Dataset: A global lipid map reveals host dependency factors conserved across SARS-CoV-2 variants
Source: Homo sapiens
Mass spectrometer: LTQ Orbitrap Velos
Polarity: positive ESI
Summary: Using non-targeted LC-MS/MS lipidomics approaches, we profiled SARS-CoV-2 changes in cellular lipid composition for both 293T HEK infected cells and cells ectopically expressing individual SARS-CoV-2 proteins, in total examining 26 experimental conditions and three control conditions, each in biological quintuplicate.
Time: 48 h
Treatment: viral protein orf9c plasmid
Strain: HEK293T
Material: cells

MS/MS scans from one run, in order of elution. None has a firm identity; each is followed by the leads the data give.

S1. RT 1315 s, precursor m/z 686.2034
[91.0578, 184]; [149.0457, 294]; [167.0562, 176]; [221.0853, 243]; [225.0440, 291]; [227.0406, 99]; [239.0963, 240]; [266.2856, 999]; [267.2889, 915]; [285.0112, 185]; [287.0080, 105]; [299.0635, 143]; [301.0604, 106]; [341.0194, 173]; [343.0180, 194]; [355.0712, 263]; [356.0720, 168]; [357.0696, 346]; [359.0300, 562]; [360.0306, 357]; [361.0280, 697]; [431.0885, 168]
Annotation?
Reads as siloxane background ion.

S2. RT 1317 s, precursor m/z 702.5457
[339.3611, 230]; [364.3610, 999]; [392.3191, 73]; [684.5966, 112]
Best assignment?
Ion formula probably C39H77NO7P+. This scan alone may not settle the call. Some main peaks are unassigned, so the spectrum may be mixed.

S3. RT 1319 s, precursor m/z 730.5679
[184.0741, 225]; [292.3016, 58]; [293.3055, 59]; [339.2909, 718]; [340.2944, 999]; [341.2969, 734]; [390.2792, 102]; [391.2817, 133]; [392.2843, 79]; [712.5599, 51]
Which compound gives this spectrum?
Ion formula probably C41H79NO7P+. The selected precursor is its M+2 isotope peak.

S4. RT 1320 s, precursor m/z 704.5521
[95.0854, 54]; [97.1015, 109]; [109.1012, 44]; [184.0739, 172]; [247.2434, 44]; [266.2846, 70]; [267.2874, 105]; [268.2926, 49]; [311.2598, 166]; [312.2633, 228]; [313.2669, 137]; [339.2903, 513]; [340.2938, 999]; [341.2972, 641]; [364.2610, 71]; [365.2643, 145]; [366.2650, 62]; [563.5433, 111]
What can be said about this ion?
By mass alone: 97.1015 C7H13+, 95.0854 C7H11+.

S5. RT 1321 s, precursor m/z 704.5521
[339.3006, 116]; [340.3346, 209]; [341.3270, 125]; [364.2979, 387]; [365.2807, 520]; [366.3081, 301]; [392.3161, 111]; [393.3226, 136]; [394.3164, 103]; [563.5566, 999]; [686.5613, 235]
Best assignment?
Ion formula probably C39H77NO7P+. The selected precursor is its M+2 isotope peak.

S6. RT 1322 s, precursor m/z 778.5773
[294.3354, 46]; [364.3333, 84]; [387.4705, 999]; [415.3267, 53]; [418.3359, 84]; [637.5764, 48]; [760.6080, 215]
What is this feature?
Ion formula probably C45H81NO7P+. Some main peaks are unassigned, so the spectrum may be mixed.

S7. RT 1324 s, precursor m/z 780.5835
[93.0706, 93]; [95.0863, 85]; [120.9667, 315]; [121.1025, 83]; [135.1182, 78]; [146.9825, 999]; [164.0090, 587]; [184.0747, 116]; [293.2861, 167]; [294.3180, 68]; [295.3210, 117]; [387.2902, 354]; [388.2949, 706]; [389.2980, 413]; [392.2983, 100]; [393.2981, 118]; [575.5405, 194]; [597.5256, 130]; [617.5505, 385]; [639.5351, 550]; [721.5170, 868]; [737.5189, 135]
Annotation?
By mass alone: 95.0863 C7H11+, 93.0706 C7H9+.

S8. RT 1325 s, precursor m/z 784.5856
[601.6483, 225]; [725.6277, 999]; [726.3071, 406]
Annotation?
Ion formula probably C42H84NNaO8P+. This scan alone may not settle the call. Some main peaks are unassigned, so the spectrum may be mixed.

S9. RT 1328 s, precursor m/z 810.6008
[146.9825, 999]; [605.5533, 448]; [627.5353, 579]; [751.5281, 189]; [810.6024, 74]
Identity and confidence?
Ion formula C44H86NNaO8P+; adduct and structure open. This scan alone may not settle the call.
Fragment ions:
  m/z 146.9825 C2H5NaO4P+
  m/z 605.5533 C39H73O4+
  m/z 751.5281 C41H77NaO8P+ (C3H9N lost)
  m/z 810.6024 C44H86NNaO8P+ precursor

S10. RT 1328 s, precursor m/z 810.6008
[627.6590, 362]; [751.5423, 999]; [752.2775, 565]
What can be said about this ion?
Ion formula C44H86NNaO8P+; adduct and structure open. This scan alone may not settle the call.

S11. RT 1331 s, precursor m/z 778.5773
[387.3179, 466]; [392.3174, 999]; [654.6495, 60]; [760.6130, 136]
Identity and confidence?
Ion formula probably C45H81NO7P+. Class: Glycerophospholipids. This scan alone may not settle the call.
Fragment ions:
  m/z 392.3174 C24H42NO3+

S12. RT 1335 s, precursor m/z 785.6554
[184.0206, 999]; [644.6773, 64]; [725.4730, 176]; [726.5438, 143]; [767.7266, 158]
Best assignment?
Ion formula probably C45H90N2O6P+. Some main peaks are unassigned, so the spectrum may be mixed.

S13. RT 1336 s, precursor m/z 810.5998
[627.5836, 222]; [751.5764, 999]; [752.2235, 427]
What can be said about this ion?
Ion formula probably C44H86NNaO8P+. This scan alone may not settle the call. Some main peaks are unassigned, so the spectrum may be mixed.

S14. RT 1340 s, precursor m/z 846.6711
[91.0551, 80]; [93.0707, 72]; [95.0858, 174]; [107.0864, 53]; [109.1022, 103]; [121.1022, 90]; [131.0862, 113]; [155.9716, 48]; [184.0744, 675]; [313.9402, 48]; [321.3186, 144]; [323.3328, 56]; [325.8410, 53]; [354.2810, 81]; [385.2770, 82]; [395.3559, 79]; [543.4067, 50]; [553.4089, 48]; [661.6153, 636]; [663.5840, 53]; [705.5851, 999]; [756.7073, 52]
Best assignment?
By mass alone: 131.0862 C10H11+, 121.1022 C9H13+, 107.0864 C8H11+, 95.0858 C7H11+, 93.0707 C7H9+, 91.0551 C7H7+.

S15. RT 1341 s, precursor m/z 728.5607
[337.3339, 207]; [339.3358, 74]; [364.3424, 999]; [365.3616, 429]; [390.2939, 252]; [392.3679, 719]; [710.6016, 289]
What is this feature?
Ion formula probably C41H79NO7P+. This scan alone may not settle the call.

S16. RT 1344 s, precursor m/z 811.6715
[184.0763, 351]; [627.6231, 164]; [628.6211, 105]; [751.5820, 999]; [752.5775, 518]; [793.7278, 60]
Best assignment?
Ion formula C47H92N2O6P+; adduct and structure open. This scan alone may not settle the call.

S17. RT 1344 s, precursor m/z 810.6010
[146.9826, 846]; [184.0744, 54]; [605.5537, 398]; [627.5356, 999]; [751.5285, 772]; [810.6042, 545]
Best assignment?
Probably PC 36:1, C44H86NO8P, as [M+Na]+. This scan alone may not settle the call.
Fragment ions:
  m/z 146.9826 C2H5NaO4P+
  m/z 605.5537 C39H73O4+
  m/z 751.5285 C41H77NaO8P+ (C3H9N lost)
  m/z 810.6042 C44H86NNaO8P+ precursor

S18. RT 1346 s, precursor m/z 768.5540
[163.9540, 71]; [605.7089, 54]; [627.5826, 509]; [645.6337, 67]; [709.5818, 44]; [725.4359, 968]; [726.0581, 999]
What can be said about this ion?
Ion formula probably C41H80NNaO8P+. This scan alone may not settle the call. Some main peaks are unassigned, so the spectrum may be mixed.

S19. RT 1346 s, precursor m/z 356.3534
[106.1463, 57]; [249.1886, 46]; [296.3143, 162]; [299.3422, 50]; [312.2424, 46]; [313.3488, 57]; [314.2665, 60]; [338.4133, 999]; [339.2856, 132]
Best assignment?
Ion formula probably C22H46NO2+. Some main peaks are unassigned, so the spectrum may be mixed.

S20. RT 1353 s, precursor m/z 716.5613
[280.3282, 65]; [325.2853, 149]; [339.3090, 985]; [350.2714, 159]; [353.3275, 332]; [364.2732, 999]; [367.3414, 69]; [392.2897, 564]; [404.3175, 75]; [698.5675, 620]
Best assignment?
Ion formula C40H79NO7P+; adduct and structure open. This scan alone may not settle the call.

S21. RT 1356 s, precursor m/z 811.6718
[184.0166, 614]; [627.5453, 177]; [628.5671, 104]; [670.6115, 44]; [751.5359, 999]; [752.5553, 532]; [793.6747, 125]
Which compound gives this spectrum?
Ion formula probably C47H92N2O6P+. This scan alone may not settle the call. Some main peaks are unassigned, so the spectrum may be mixed.

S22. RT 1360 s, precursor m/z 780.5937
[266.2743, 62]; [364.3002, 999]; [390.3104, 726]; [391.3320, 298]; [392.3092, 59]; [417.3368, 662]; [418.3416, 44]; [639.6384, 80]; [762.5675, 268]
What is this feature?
Ion formula probably C45H83NO7P+. This scan alone may not settle the call.
Fragment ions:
  m/z 417.3368 C27H45O3+
